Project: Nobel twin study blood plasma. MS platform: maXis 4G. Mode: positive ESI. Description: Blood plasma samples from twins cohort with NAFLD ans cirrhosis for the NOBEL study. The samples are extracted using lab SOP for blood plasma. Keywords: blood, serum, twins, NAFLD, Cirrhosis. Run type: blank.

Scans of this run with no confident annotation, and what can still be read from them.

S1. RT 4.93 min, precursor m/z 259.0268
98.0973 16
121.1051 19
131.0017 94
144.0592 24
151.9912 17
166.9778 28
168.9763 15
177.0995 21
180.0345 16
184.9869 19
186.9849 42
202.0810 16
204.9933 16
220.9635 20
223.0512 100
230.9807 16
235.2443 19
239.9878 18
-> Losses from the precursor: HCl to 223.0512.

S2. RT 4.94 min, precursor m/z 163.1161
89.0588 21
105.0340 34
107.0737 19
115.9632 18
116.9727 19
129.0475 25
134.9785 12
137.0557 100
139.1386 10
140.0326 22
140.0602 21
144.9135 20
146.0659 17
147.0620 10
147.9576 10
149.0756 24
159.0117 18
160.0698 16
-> Best ion formula, uncertain: C8H19OS+. A better scan would help confirm this. Some main peaks are unassigned, so the spectrum may be mixed.

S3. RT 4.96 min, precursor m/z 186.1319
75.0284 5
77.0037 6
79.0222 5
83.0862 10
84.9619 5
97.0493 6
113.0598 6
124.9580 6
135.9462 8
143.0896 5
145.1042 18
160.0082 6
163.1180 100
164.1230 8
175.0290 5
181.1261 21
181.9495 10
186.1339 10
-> No annotation.

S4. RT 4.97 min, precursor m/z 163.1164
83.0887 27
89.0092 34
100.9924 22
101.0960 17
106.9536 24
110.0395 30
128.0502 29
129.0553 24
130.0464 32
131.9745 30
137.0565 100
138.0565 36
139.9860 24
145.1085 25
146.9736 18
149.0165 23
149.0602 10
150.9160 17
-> Unassigned.

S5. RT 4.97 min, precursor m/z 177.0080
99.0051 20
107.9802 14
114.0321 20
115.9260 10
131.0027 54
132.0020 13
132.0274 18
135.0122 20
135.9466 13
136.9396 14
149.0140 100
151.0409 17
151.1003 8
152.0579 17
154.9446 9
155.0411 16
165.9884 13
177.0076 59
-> Losses from the precursor: CO to 149.0140, CH2O2 to 131.0027.

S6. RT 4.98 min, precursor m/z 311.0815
92.0505 4
108.0457 8
127.0510 1
141.0547 1 C7H9O3+ (loss of C5H6N4OS)
154.0629 2
155.0684 2
156.0124 16
156.0780 28
157.0152 2
157.0804 2
173.0592 2
218.0241 4 C6H8N3O4S+ (piece *S(=O)(=O)Nc1cc(OC)nc(OC)n1)
230.0801 1
245.1039 5 C12H13N4O2+ (loss of H2O2S)
246.1060 1
311.0819 100 C12H15N4O4S+ (precursor)
-> [M+H]+ of C12H14N4O4S, probably Sulfadimethoxine, COc1cc(NS(=O)(=O)c2ccc(N)cc2)nc(OC)n1. Likely class: Benzene and substituted derivatives.
Chance of each structure for C12H14N4O4S [M+H]+: 79% Sulfadimethoxine, COc1cc(NS(=O)(=O)c2ccc(N)cc2)nc(OC)n1 | 9% sulphamoprine, COc1cc(OC)nc(NS(=O)(=O)c2ccc(N)cc2)n1 | 5% Sulfadoxine, COc1ncnc(NS(=O)(=O)c2ccc(N)cc2)c1OC | 7% something else

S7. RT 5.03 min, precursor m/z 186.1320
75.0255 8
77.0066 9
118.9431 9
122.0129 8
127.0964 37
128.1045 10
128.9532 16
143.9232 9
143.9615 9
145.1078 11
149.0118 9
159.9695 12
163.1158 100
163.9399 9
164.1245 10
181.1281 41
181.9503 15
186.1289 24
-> Unassigned.

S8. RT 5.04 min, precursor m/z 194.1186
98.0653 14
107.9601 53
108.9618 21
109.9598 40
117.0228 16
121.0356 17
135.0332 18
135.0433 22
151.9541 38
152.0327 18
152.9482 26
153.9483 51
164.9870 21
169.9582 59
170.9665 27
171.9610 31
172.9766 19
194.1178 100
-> Best ion formula, uncertain: C11H16NO2+. A better scan would help confirm this. Some main peaks are unassigned, so the spectrum may be mixed.
